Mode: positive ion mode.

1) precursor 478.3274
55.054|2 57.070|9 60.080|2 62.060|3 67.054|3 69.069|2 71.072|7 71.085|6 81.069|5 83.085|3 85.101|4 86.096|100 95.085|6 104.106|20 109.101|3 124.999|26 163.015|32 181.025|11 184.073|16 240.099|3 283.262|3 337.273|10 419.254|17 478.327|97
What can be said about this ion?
Likely the lipid LPC 16:0 (C24H50NO7P, [M+H-H2O]+). Confidence 0.80. Elutes at 13.1 min.
Fragment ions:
- 57.070 C4H9+
- 71.085 C5H11+
- 81.069 C6H9+
- 86.096 C5H12N+
- 95.085 C7H11+
- 104.106 C5H14NO+
- 124.999 C2H6O4P+
- 163.015 C5H8O4P+
- 181.025 C5H10O5P+
- 184.073 C5H15NO4P+
- 478.327 C24H49NO6P+ (precursor)

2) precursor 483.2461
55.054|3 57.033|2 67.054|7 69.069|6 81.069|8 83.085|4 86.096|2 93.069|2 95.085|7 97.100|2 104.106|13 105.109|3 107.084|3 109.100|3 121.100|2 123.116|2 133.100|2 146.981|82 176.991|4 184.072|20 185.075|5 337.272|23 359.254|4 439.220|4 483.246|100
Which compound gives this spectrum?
Tentative composition C23H41NaO7P+. Another ion of the same compound would help confirm this. Confidence 0.86. Elutes at 13.1 min.
Fragment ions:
- 67.054 C5H7+
- 69.069 C5H9+
- 81.069 C6H9+
- 83.085 C6H11+
- 95.085 C7H11+
- 109.100 C8H13+
- 146.981 C2H5NaO4P+
- 176.991 C3H7NaO5P+
- 184.072 C9H12O4+•
- 337.272 C21H37O3+
- 483.246 C23H41NaO7P+ (precursor)

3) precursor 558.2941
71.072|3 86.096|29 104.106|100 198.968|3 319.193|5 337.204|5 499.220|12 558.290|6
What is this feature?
Tentatively the lipid LPC 18:2 (C26H50NO7P, [M+K]+). Confidence 0.58. Elutes at 13.1 min.
Fragment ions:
- 86.096 C5H12N+
- 104.106 C5H14NO+
- 499.220 C23H41KO7P+
- 558.290 C26H50KNO7P+ (precursor)

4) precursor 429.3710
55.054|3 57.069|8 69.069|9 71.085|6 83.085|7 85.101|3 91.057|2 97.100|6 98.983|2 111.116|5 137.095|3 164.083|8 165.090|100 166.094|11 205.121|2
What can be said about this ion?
C29H49O2+; most likely C29H48O2 as [M+H]+. No structure assigned. Likely class: Prenol lipids. Confidence 0.73. Elutes at 13.1 min.
Candidates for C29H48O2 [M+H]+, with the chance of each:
- Cc1c(C)c2c(c(C)c1O)C=CC(C)(CCCC(C)CCCC(C)CCCC(C)C)O2 0.13
- C=C(C)C(CCC(C)CCCC(C)C)CCC1(C)CCc2c(C)c(O)c(C)c(C)c2O1 0.03
- none of these 0.84
Fragment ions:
- 57.069 C4H9+
- 69.069 C5H9+
- 71.085 C5H11+
- 83.085 C6H11+
- 97.100 C7H13+
- 111.116 C8H15+
- 165.090 C10H13O2+

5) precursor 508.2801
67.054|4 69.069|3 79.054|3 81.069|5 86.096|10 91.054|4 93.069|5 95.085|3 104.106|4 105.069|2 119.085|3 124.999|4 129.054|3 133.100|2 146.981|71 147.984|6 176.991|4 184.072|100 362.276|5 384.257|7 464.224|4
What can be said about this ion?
Tentative composition C27H43NO6P+. Another ion of the same compound would help confirm this. Confidence 0.76. Elutes at 13.0 min.
Fragment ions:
- 67.054 C5H7+
- 81.069 C6H9+
- 86.096 C5H12N+
- 91.054 C7H7+
- 93.069 C7H9+
- 184.072 C5H15NO4P+

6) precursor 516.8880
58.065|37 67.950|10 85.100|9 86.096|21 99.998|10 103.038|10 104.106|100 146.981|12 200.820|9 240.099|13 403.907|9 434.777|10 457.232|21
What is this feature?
Small ions: 104.106 C5H14NO+, 103.038 C4H7O3+, 86.096 C5H12N+, 85.100 C6H13+, 58.065 C3H8N+. Commonly read as 104.106 (choline), 86.096 (leucine or isoleucine immonium), though other structures fit. No confident formula. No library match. Elutes at 13.1 min.

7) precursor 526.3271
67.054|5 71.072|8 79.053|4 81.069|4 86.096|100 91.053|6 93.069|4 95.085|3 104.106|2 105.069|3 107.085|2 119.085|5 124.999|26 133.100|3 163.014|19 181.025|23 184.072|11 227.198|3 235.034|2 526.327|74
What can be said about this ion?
Tentatively the lipid LPC 20:4 (C28H50NO7P, [M+H-H2O]+). Another ion of the same compound would help confirm this. Confidence 0.53. Elutes at 13.0 min.
Fragment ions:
- 67.054 C5H7+
- 79.053 C6H7+
- 86.096 C5H12N+
- 91.053 C7H7+
- 119.085 C9H11+
- 124.999 C2H6O4P+
- 163.014 C5H8O4P+
- 181.025 C5H10O5P+
- 184.072 C5H15NO4P+
- 526.327 C28H49NO6P+ (precursor)

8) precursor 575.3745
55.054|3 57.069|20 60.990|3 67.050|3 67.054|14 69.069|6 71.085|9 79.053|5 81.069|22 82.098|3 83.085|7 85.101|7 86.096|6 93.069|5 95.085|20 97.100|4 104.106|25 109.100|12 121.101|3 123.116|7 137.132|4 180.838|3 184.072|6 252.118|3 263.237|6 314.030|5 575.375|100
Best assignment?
Small ions: 137.132 C10H17+, 123.116 C9H15+, 121.101 C9H13+, 109.100 C8H13+, 104.106 C5H14NO+, 97.100 C7H13+, 95.085 C7H11+, 93.069 C7H9+, 86.096 C5H12N+, 85.101 C6H13+, 83.085 C6H11+, 81.069 C6H9+, 79.053 C6H7+, 71.085 C5H11+, 69.069 C5H9+, 67.054 C5H7+, 57.069 C4H9+, 55.054 C4H7+. Commonly read as 104.106 (choline), though other structures fit. No confident formula. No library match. Elutes at 13.1 min.

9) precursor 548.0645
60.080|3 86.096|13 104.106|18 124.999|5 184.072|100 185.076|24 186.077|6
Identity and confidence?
Small ions: 104.106 C5H14NO+, 86.096 C5H12N+. Commonly read as 104.106 (choline), though other structures fit. Tentative formulas, best first: C15H24N3O15P2+ (score 0.49, explains 83%). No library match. Elutes at 13.1 min.

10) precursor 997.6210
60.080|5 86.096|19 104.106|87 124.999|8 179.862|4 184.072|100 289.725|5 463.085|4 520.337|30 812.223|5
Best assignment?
Small ions: 104.106 C5H14NO+, 86.096 C5H12N+, 60.080 C3H10N+. Commonly read as 104.106 (choline), though other structures fit. No confident formula. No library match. Elutes at 13.1 min.

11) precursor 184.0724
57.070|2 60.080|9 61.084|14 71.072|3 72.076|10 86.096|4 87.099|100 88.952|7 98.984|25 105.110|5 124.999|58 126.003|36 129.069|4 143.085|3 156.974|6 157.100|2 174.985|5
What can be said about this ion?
Ion formula C5H15NO4P+; adduct and structure open. Some main peaks are unassigned, so the spectrum may be mixed. Elutes at 13.1 min.

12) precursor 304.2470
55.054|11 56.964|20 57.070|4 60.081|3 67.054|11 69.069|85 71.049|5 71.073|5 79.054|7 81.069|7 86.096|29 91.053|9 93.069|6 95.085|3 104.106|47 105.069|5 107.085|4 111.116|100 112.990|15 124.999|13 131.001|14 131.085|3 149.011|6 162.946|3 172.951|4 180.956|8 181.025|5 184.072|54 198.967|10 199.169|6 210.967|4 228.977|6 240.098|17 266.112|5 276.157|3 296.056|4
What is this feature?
Small ions: 111.116 C8H15+, 104.106 C5H14NO+, 93.069 C7H9+, 91.053 C7H7+, 86.096 C5H12N+, 81.069 C6H9+, 79.054 C6H7+, 71.049 C4H7O+, 69.069 C5H9+, 67.054 C5H7+, 55.054 C4H7+. Commonly read as 104.106 (choline), though other structures fit. No confident formula. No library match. Elutes at 13.1 min.

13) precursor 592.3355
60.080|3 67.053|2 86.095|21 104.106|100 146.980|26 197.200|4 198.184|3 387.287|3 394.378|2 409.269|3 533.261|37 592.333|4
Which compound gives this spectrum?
Likely the lipid LPC 22:5 (C30H52NO7P, [M+Na]+). Confidence 0.87. Elutes at 13.1 min.
Fragment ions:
- 86.095 C5H12N+
- 104.106 C5H14NO+
- 146.980 C2H5NaO4P+
- 533.261 C27H43NaO7P+
- 592.333 C30H52NNaO7P+ (precursor)

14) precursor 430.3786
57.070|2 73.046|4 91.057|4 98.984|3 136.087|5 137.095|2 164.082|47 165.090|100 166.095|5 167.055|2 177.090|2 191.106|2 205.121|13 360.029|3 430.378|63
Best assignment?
Small ions: 165.090 C10H13O2+. Tentative formulas, best first: C25H53NO2P+ (score 0.10, explains 71%). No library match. Elutes at 13.0 min.

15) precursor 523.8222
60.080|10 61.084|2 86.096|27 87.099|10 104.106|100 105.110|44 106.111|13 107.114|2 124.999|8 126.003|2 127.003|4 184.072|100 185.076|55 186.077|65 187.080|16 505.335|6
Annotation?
Small ions: 104.106 C5H14NO+, 86.096 C5H12N+, 60.080 C3H10N+. Commonly read as 104.106 (choline), though other structures fit. No confident formula. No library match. Elutes at 13.1 min.

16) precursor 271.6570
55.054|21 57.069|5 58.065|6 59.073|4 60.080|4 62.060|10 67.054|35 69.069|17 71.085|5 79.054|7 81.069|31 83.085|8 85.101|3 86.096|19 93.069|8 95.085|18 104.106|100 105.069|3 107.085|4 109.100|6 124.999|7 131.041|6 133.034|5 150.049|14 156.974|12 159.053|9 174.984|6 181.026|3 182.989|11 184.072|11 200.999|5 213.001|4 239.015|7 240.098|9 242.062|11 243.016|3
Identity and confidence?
Small ions: 71.085 C5H11+, 69.069 C5H9+, 67.054 C5H7+, 62.060 C2H8NO+, 58.065 C3H8N+, 57.069 C4H9+, 55.054 C4H7+. No confident formula. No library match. Elutes at 13.1 min.

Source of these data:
Species: Homo sapiens
Acquired on: Orbitrap Fusion Lumos
Material: plasma (NIST RM 8231 suite)
Method: C18 HSS T3, positive mode
Extract: cold ethanol protein precipitation
Group: suite 1 material A
Study: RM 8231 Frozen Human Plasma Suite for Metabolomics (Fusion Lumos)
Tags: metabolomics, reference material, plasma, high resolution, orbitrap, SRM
